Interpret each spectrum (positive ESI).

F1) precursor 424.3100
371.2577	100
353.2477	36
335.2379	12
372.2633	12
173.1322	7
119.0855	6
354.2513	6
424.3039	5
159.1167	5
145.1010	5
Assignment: Small ions: 173.1322 C13H17+, 159.1167 C12H15+, 119.0855 C9H11+. No confident formula. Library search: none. Elutes at 4.2 min.

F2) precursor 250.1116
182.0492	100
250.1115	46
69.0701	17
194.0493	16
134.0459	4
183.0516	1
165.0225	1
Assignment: [M+H]+ of C11H15N5S; best candidate, uncertain: N-(3-methylbut-2-enyl)-2-methylsulfanyl-7H-purin-6-amine, CSc1nc(NCC=C(C)C)c2[nH]cnc2n1. Estimated probability 0.62. Elutes at 4.2 min.
Peak assignments: 69.0701 = C5H9+; 182.0492 = C6H8N5S+ (C5H8 lost); 194.0493 = C7H8N5S+ (C4H8 lost); 250.1115 = C11H16N5S+ precursor
Candidates for C11H15N5S [M+H]+, with the chance of each: N-(3-methylbut-2-enyl)-2-methylsulfanyl-7H-purin-6-amine, CSc1nc(NCC=C(C)C)c2[nH]cnc2n1 (0.62); something else (0.38)

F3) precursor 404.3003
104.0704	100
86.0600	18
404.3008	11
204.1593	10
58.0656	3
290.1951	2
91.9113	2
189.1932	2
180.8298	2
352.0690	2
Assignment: Ion formula probably C21H42NO6+. Another ion of the same compound would help confirm this. Estimated probability 0.56. Elutes at 4.2 min.
Peak assignments: 86.0600 = C4H8NO+; 104.0704 = C4H10NO2+; 204.1593 = C10H22NO3+; 404.3008 = C21H42NO6+ precursor

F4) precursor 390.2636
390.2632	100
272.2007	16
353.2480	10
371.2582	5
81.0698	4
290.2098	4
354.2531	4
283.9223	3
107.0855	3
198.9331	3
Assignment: Ion formula probably C23H36NO4+. Estimated probability 0.81. Elutes at 4.2 min.
Peak assignments: 81.0698 = C6H9+; 107.0855 = C8H11+; 272.2007 = C18H26NO+; 290.2098 = C18H28NO2+; 390.2632 = C23H36NO4+ precursor
Candidates for C23H35NO4 [M+H]+, with the chance of each: CC(C)(C)OC(=O)N1CC2C3CC(=O)CC3(C)CCC2C2(C)CCC(O)C=C12 (0.09); CC1C(=O)C(=CO)CC2(C)C3=CCCCC3(CNC(=O)OC(C)(C)C)CCC12 (0.05); CC(C)(C)OC(=O)N1CCCC1CCCCCC(Cc1ccccc1)C(=O)O (0.03); something else (0.83)

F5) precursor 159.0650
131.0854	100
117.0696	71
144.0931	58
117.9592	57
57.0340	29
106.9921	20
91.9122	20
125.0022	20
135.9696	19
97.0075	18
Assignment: Ion formula probably C7H11O4+. A better scan would help confirm this. Elutes at 4.2 min.

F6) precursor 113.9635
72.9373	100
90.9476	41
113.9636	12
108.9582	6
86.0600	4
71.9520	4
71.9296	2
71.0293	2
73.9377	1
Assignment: Likely iron adduct ion: FeC2H4NO+. Estimated probability 0.97. Elutes at 4.2 min.

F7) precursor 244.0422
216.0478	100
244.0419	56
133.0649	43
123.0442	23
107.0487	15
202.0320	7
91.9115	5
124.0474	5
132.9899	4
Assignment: Ion formula probably C13H10NO2S+. Estimated probability 0.78. Elutes at 4.2 min.
Peak assignments: 107.0487 = C7H7O+; 123.0442 = C7H7O2+; 202.0320 = C11H8NOS+ (C2H2O lost); 216.0478 = C12H10NOS+ (CO lost); 244.0419 = C13H10NO2S+ precursor

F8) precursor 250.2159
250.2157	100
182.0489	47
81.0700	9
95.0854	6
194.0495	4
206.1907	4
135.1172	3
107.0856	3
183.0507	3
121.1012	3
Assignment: Composition C16H28NO+; not identified further. A better scan would help confirm this. Elutes at 4.3 min.

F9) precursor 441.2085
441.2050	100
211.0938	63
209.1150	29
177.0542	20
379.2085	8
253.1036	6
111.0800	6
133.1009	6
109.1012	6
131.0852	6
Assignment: Small ions: 133.1009 C10H13+, 131.0852 C10H11+, 109.1012 C8H13+. No confident formula. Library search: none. Elutes at 4.3 min.

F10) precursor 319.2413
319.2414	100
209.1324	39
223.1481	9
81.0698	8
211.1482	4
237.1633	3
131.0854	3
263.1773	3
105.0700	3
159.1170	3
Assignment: Ion formula probably C24H31+. A better scan would help confirm this. Estimated probability 0.69. Elutes at 4.3 min.
Peak assignments: 81.0698 = C6H9+; 105.0700 = C8H9+; 131.0854 = C10H11+; 159.1170 = C12H15+; 209.1324 = C16H17+; 211.1482 = C16H19+; 223.1481 = C17H19+ (C7H12 lost); 237.1633 = C18H21+ (C6H10 lost); 319.2414 = C24H31+ precursor

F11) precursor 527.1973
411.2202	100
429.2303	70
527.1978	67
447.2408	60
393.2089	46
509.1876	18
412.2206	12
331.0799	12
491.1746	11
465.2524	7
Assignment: Losses from the precursor: H2O to 509.1876, SO3 to 447.2408. No confident formula. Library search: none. Elutes at 4.3 min.

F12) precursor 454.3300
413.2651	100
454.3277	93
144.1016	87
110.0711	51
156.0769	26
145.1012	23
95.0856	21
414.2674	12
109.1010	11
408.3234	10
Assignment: Small ions: 145.1012 C11H13+, 144.1016 C7H14NO2+, 110.0711 C5H8N3+, 109.1010 C8H13+, 95.0856 C7H11+. Commonly read as 110.0711 (histidine immonium), though other structures fit. No confident formula. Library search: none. Elutes at 4.3 min.

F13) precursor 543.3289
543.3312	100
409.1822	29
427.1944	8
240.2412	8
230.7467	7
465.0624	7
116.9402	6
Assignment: Ion formula probably C30H48NaO7+. A better scan would help confirm this. Elutes at 4.3 min.

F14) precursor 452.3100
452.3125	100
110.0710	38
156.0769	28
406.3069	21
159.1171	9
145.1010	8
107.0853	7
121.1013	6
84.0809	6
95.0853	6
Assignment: Ion C24H42N3O5+, likely [M+H]+ of C24H41N3O5; structure open. A better scan would help confirm this. Estimated probability 0.82. Elutes at 4.4 min.
Peak assignments: 84.0809 = C5H10N+; 95.0853 = C7H11+; 107.0853 = C8H11+; 110.0710 = C5H8N3+; 121.1013 = C9H13+; 145.1010 = C11H13+; 156.0769 = C6H10N3O2+; 159.1171 = C12H15+; 406.3069 = C23H40N3O3+ (CH2O2 lost); 452.3125 = C24H42N3O5+ precursor
Candidates for C24H41N3O5 [M+H]+, with the chance of each: O=C(O)CCCCCCCCCCCCCCCCC(=O)NC(Cc1cnc[nH]1)C(=O)O (in silico) (0.17); something else (0.83)

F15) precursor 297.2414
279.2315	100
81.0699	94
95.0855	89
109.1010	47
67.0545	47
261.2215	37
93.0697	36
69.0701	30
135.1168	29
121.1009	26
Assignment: A weak lead: FA 18:1;O2, C18H34O4, [M+H-H2O]+. Estimated probability 0.55. Elutes at 4.4 min.
Peak assignments: 67.0545 = C5H7+; 69.0701 = C5H9+; 81.0699 = C6H9+; 93.0697 = C7H9+; 95.0855 = C7H11+; 109.1010 = C8H13+; 121.1009 = C9H13+; 135.1168 = C10H15+; 261.2215 = C18H29O+ (2 H2O lost); 279.2315 = C18H31O2+ (H2O lost)

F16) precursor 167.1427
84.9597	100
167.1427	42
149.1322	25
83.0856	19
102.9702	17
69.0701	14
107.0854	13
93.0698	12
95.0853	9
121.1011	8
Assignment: Composition C11H19O+; not identified further. Elutes at 4.4 min.

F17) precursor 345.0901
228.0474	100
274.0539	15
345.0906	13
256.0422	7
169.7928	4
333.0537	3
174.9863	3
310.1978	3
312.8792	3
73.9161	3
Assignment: Ion C17H17N2O4S+, likely [M+H]+ of C17H16N2O4S; structure open. A better scan would help confirm this. Estimated probability 0.75. Elutes at 4.4 min.
Peak assignments: 228.0474 = C13H10NOS+; 256.0422 = C14H10NO2S+ (C3H7NO2 lost); 274.0539 = C14H12NO3S+ (C3H5NO lost); 345.0906 = C17H17N2O4S+ precursor

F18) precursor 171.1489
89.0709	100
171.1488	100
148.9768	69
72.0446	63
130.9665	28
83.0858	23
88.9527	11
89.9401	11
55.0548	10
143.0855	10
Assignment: [M+H]+ of C9H18N2O; best candidate, uncertain: 3-Cyclohexyl-1,1-dimethylurea, CN(C)C(=O)NC1CCCCC1. Estimated probability 0.59. Elutes at 4.5 min.
Peak assignments: 55.0548 = C4H7+; 72.0446 = C3H6NO+ (C6H13N lost); 83.0858 = C6H11+ (C3H8N2O lost); 89.0709 = C3H9N2O+ (C6H10 lost); 171.1488 = C9H19N2O+ precursor
Candidates for C9H18N2O [M+H]+, with the chance of each: 3-Cyclohexyl-1,1-dimethylurea, CN(C)C(=O)NC1CCCCC1 (0.59); something else (0.41)

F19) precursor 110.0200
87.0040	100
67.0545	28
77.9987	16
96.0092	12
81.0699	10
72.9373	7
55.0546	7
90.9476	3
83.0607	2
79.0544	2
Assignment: No confident formula. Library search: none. Elutes at 4.5 min.

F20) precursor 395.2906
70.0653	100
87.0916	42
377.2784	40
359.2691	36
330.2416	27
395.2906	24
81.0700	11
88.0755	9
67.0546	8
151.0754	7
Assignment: Ion C22H39N2O4+, likely [M+H]+ of C22H38N2O4; structure open. Estimated probability 0.82. Elutes at 4.5 min.
Peak assignments: 67.0546 = C5H7+; 70.0653 = C4H8N+; 81.0700 = C6H9+; 87.0916 = C4H11N2+; 88.0755 = C4H10NO+; 151.0754 = C9H11O2+; 330.2416 = C21H32NO2+ (CH7NO2 lost); 359.2691 = C22H35N2O2+ (2 H2O lost); 377.2784 = C22H37N2O3+ (H2O lost); 395.2906 = C22H39N2O4+ precursor

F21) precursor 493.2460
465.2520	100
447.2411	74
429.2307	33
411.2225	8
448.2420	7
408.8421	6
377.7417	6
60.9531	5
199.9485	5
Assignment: Losses from the precursor: CO to 465.2520, CH2O2 to 447.2411, CH2O2 + H2O to 429.2307. Candidate ion formulas, none certain: C24H37N4O5S+, score 0.15. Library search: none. Elutes at 4.5 min.

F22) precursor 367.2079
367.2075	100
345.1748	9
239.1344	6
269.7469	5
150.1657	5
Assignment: Ion formula probably C18H32NaO6+. A better scan would help confirm this. Elutes at 4.5 min.

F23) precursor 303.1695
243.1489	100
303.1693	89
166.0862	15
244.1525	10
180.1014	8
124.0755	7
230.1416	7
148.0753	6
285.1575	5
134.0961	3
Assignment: Tentatively CCC1=C(C)C(=O)NC1=Cc1[nH]c(C)c(CCC(=O)O)c1C or a related isomer (C17H22N2O3, [M+H]+). Likely class: Tetrapyrroles and derivatives. Estimated probability 0.52. Elutes at 4.6 min.
Peak assignments: 124.0755 = C7H10NO+; 148.0753 = C9H10NO+; 166.0862 = C9H12NO2+; 180.1014 = C10H14NO2+; 243.1489 = C15H19N2O+ (C2H4O2 lost); 303.1693 = C17H23N2O3+ precursor
Candidates for C17H22N2O3 [M+H]+, with the chance of each: CCC1=C(C)C(=O)NC1=Cc1[nH]c(C)c(CCC(=O)O)c1C (0.29); CCC1=C(CC)C(=Cc2[nH]cc(CCC(=O)O)c2C)NC1=O (0.05); CCC1=C(C)C(=O)NC1=Cc1cc(C)c(CCCC(=O)O)[nH]1 (0.04); something else (0.62)

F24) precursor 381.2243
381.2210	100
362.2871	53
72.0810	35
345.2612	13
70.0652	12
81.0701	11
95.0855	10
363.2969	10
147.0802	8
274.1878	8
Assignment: Small ions: 95.0855 C7H11+, 81.0701 C6H9+, 72.0810 C4H10N+, 70.0652 C4H8N+. Commonly read as 70.0652 (proline immonium), though other structures fit. No confident formula. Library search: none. Elutes at 4.6 min.

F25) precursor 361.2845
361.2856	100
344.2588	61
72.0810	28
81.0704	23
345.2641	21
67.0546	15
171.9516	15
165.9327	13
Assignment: Composition C22H37N2O2+; not identified further. A better scan would help confirm this. Estimated probability 0.97. Elutes at 4.6 min.
Peak assignments: 67.0546 = C5H7+; 72.0810 = C4H10N+; 81.0704 = C6H9+; 344.2588 = C22H34NO2+ (NH3 lost); 361.2856 = C22H37N2O2+ precursor

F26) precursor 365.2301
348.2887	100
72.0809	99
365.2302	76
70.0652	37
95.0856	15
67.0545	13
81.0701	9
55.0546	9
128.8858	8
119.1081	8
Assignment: Small ions: 95.0856 C7H11+, 81.0701 C6H9+, 72.0809 C4H10N+, 70.0652 C4H8N+, 67.0545 C5H7+, 55.0546 C4H7+. Commonly read as 70.0652 (proline immonium), though other structures fit. No confident formula. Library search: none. Elutes at 4.6 min.

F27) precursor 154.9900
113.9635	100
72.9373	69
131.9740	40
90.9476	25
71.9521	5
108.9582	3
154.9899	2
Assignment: Reads as inorganic or metal-containing ion. Estimated probability 0.80. Elutes at 4.6 min.

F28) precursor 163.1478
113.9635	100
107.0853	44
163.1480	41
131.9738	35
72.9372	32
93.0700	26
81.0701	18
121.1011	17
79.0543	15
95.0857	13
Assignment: Composition C12H19+; not identified further. A better scan would help confirm this. Elutes at 4.7 min.

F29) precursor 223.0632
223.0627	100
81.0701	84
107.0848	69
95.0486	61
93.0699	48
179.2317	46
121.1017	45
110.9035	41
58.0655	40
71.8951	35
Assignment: Reads as inorganic or metal-containing ion. A better scan would help confirm this. Estimated probability 0.78. Elutes at 4.7 min.

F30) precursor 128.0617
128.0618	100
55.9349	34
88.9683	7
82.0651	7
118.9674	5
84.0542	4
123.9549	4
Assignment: Reads as inorganic or metal-containing ion. Estimated probability 0.80. Elutes at 4.7 min.

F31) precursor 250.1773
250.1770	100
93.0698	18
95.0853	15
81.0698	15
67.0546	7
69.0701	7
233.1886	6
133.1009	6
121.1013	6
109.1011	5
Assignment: Ion C13H25NNaO2+, likely [M+Na]+ of C13H25NO2; structure open. Another ion of the same compound would help confirm this. Estimated probability 0.80. Elutes at 4.7 min.
Peak assignments: 67.0546 = C5H7+; 69.0701 = C5H9+; 81.0698 = C6H9+; 93.0698 = C7H9+; 95.0853 = C7H11+; 109.1011 = C8H13+; 121.1013 = C9H13+; 133.1009 = C10H13+; 250.1770 = C13H25NNaO2+ precursor

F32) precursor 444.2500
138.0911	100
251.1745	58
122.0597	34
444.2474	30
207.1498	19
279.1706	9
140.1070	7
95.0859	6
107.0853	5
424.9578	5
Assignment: Small ions: 140.1070 C8H14NO+, 138.0911 C8H12NO+, 107.0853 C8H11+, 95.0859 C7H11+. No confident formula. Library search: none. Elutes at 4.7 min.

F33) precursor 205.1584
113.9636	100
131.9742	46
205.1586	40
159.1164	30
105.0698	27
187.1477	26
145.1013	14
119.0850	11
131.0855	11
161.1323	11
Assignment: Composition C14H21O+; not identified further. Elutes at 4.7 min.

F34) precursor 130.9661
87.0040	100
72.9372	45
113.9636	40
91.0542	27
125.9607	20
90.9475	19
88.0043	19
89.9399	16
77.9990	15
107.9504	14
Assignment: Reads as inorganic or metal-containing ion. Estimated probability 0.80. Elutes at 4.8 min.

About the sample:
Organism: Mus musculus
Acquired on: Q Exactive
Study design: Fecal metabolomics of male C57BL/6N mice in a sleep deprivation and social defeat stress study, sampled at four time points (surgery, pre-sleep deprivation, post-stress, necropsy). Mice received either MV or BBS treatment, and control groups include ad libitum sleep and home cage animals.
Treatment: MV
Latitude and longitude as deposited: 42.06 N, 87.67 W
Extract: methanol-water (1:1)
Method: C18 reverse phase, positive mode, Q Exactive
Time: necropsy
Material: stool
Strain: C57BL/6N
Sleep: sleep deprivation
Project: ONR Primary - Stool
